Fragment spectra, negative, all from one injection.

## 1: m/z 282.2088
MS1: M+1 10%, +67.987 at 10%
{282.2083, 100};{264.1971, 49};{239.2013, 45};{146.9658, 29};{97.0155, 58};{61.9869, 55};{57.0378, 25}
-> Tentative composition C16H28NO3-. tR 15.0 min. Collision energy 24.

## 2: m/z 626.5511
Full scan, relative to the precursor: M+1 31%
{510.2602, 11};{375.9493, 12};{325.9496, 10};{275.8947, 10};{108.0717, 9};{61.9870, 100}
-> Reads as inorganic or metal-containing ion. tR 15.3 min. Collision energy 24.

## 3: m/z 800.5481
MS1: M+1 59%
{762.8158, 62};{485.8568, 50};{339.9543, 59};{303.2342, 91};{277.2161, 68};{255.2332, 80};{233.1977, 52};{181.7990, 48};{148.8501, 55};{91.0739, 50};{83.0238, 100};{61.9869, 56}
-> Tentative composition C43H79NO10P-. tR 12.7 min. Collision energy 24.

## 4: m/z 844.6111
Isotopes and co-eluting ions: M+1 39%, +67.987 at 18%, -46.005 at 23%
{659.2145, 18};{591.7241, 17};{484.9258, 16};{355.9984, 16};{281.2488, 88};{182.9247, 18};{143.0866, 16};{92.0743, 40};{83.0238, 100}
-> Tentative composition C46H87NO10P-. tR 15.0 min. Collision energy 24.

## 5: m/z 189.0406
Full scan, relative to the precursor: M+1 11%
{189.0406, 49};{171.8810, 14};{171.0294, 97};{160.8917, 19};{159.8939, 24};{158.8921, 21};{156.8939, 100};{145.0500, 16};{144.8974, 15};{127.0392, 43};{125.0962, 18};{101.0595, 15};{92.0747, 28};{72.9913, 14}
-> Reads as inorganic or metal-containing ion. tR 15.4 min. Collision energy 24.

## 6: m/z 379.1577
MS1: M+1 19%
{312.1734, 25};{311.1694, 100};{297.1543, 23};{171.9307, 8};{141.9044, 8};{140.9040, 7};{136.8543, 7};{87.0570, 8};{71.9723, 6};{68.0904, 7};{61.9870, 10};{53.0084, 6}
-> Tentative composition C18H28NaO5S-. This ion alone may not settle the call. tR 13.6 min. Collision energy 24.
Peak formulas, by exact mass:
311.1694 = C17H27O3S- (CHNaO2 lost)

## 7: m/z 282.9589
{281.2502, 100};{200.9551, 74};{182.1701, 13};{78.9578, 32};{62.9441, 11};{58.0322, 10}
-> Reads as inorganic or metal-containing ion. A better scan would help confirm this. The spectrum may be mixed. tR 15.9 min. Collision energy 24.

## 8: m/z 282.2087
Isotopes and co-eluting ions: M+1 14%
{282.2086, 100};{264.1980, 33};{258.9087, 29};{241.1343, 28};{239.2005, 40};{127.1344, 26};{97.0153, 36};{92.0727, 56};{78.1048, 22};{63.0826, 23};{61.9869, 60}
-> Tentative composition C16H28NO3-. tR 14.4 min. Collision energy 24.

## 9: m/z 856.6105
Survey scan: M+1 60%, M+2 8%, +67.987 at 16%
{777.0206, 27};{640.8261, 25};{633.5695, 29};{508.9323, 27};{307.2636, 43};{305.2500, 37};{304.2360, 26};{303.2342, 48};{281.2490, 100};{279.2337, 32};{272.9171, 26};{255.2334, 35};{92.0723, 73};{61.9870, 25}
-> Tentative composition C47H87NO10P-. Class: Glycerophospholipids. tR 14.3 min. Collision energy 24.
Peak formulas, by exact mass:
92.0723 = C3H10NO2-
255.2334 = C16H31O2-
279.2337 = C18H31O2-
281.2490 = C18H33O2-
307.2636 = C20H35O2-
633.5695 = C37H77O7-

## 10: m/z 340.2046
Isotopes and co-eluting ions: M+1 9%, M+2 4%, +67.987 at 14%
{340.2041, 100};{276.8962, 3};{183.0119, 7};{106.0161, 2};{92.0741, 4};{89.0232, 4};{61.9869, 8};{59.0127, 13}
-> Tentative composition C19H31O3S-. What was isolated is the M+1 isotope of that ion. tR 15.1 min. Collision energy 24.

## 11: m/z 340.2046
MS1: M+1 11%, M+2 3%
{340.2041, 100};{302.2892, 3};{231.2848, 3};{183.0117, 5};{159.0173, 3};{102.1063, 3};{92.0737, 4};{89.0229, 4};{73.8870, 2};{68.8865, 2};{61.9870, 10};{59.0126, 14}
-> Tentative composition C19H31O3S-. What was isolated is the M+1 isotope of that ion. tR 13.0 min. Collision energy 24.

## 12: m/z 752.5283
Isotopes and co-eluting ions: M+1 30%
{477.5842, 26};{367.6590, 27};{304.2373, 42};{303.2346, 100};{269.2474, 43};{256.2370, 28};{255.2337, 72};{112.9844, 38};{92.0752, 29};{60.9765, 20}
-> Tentative composition C42H75NO8P-. tR 13.2 min. Collision energy 24.

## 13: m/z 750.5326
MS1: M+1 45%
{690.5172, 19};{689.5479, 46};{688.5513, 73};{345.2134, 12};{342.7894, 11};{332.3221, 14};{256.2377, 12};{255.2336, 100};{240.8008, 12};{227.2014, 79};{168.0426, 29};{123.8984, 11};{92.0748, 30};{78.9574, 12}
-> Ion C39H77NO10P-, likely [M+HCOO]- of C38H76NO8P; structure open. tR 13.0 min. Collision energy 24.

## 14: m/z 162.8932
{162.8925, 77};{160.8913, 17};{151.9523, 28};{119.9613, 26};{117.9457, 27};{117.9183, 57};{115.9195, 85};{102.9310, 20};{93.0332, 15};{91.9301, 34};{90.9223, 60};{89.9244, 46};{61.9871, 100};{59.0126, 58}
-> Reads as inorganic or metal-containing ion. tR 14.6 min. Collision energy 24.

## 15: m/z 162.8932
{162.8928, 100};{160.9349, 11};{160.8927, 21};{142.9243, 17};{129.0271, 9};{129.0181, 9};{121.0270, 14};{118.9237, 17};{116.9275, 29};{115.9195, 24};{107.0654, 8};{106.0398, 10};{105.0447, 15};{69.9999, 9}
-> Reads as inorganic or metal-containing ion. A better scan would help confirm this. tR 16.5 min. Collision energy 24.

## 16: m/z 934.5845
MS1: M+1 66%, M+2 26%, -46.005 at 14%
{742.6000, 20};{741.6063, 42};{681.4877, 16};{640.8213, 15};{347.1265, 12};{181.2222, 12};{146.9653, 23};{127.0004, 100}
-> Tentative composition C49H86NNaO12P-. This ion alone may not settle the call. tR 12.6 min. Collision energy 24.

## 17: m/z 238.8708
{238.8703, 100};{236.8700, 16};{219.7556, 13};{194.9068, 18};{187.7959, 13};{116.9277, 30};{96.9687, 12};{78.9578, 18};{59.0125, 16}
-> Reads as inorganic or metal-containing ion. The spectrum may be mixed. tR 15.9 min. Collision energy 24.

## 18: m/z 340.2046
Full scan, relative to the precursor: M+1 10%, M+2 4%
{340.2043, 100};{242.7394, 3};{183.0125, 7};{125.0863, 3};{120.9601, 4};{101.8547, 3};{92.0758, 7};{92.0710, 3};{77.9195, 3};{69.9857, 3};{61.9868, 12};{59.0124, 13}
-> Tentative composition C19H31O3S-. What was isolated is the M+1 isotope of that ion. tR 13.5 min. Collision energy 24.

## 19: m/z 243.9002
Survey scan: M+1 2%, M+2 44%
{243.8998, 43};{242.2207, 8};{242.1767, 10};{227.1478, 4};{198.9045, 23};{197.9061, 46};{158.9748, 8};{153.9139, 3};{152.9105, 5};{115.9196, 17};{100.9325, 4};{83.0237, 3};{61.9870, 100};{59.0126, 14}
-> Reads as inorganic or metal-containing ion. tR 13.5 min. Collision energy 24.

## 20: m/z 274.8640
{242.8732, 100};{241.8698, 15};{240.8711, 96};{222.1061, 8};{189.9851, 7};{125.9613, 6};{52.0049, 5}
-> Reads as inorganic or metal-containing ion. tR 15.6 min. Collision energy 24.

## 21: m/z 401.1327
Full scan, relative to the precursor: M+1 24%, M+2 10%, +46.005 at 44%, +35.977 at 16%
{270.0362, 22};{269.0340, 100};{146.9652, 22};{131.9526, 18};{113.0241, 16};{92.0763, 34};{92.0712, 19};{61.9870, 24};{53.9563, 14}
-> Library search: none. Ranked ion formulas (unconfirmed): C17H26N2O5PS- (score 0.68, explains 62%). Assuming C17H26N2O5PS-: fragments: 269.0340 C10H10N2O5P-, 92.0712 C3H10NO2-. tR 14.6 min. Collision energy 24.

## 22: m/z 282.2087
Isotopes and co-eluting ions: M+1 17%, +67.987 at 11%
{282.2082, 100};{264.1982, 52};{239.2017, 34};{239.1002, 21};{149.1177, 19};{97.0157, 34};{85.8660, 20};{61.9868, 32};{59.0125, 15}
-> Tentative composition C16H28NO3-. tR 13.9 min. Collision energy 24.

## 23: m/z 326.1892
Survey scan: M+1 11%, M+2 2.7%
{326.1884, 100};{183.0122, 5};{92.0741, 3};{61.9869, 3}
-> The ion is C18H29O3S-. What was isolated is the M+1 isotope of that ion. tR 13.4 min. Collision energy 24.

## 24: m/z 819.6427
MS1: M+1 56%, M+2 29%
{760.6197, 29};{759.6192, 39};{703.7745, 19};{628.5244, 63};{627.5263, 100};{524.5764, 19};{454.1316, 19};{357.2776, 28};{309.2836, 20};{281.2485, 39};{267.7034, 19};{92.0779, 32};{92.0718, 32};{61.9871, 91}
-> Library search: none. No formula scored well. Precursor loses C2H4O2 to 759.6192. tR 13.6 min. Collision energy 24.

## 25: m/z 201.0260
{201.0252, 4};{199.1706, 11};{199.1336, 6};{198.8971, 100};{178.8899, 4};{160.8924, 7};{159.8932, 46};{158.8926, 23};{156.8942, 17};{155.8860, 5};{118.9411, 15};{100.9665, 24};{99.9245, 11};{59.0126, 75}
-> Reads as inorganic or metal-containing ion. The spectrum may be mixed. tR 15.3 min. Collision energy 24.

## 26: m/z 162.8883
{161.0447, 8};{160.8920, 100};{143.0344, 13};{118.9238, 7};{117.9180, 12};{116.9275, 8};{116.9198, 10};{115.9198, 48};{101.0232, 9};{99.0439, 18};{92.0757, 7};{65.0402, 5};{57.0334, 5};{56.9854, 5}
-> Reads as inorganic or metal-containing ion. The spectrum may be mixed. tR 15.3 min. Collision energy 24.

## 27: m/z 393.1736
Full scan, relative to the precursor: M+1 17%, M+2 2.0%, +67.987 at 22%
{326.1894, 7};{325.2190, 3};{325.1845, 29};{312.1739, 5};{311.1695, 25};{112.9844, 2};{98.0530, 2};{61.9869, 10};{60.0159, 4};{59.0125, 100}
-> Tentative composition C19H30NaO5S-. This ion alone may not settle the call. tR 15.1 min. Collision energy 24.

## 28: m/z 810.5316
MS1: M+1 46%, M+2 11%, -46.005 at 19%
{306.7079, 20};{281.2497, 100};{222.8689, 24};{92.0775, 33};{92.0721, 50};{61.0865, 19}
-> Tentative composition C42H78NNaO10P-. This ion alone may not settle the call. tR 13.9 min. Collision energy 24.
Peak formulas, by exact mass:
92.0721 = C3H10NO2-
281.2497 = C18H33O2-

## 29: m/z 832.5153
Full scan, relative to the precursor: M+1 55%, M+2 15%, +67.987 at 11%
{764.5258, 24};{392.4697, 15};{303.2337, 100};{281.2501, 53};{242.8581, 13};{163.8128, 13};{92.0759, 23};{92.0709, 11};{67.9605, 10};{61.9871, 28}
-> Tentative composition C44H76NNaO10P-. This ion alone may not settle the call. tR 12.7 min. Collision energy 24.
Peak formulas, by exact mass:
92.0709 = C3H10NO2-
303.2337 = C20H31O2-
764.5258 = C43H75NO8P- (CHNaO2 lost)

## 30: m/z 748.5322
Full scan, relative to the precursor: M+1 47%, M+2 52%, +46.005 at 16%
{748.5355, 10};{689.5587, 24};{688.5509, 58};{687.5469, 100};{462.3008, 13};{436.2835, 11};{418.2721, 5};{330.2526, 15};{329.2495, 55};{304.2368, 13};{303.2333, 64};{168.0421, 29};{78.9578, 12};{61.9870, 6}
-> The ion is C43H75NO7P-. tR 13.2 min. Collision energy 24.

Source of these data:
Sample origin: Homo sapiens
MS platform: Thermo Q Exactive Orbitrap
Strain: mobilized peripheral blood CD34+ cells
Material: cultured cells
Sample: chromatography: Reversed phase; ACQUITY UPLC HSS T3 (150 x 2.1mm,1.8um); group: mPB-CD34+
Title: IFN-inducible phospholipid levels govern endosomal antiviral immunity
